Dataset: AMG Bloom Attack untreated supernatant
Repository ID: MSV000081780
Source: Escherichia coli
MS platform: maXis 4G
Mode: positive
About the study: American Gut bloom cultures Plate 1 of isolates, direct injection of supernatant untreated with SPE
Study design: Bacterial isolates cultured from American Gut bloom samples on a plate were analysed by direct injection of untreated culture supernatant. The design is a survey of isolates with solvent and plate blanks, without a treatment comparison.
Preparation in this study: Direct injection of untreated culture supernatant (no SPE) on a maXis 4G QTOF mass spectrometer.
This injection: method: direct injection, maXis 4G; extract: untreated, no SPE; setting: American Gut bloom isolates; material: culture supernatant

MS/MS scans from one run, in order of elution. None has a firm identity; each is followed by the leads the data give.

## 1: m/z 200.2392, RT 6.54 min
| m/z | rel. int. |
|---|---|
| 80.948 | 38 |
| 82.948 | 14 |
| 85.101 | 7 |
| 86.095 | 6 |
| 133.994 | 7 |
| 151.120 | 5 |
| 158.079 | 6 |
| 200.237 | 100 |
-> Ion formula probably C13H30N+. This scan alone may not settle the call.

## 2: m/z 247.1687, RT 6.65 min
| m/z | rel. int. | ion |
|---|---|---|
| 124.087 | 100 | C6H10N3+ |
| 148.089 | 11 |  |
| 165.111 | 9 |  |
| 189.127 | 21 | C11H15N3+• |
| 205.161 | 5 |  |
| 206.081 | 12 |  |
| 206.137 | 17 |  |
| 214.008 | 13 |  |
| 228.952 | 7 |  |
-> Ion formula probably C12H19N6+. This scan alone may not settle the call. Confidence 0.86.

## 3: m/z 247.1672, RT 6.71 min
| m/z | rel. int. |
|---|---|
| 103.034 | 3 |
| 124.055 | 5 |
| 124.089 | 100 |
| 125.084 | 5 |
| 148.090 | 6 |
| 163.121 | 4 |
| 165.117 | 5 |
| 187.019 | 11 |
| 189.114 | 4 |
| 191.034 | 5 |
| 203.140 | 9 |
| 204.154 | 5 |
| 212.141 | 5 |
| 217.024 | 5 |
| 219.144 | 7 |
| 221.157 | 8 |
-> Composition C12H19N6+; not identified further. This scan alone may not settle the call. Much of the strong signal is not assigned to this ion.
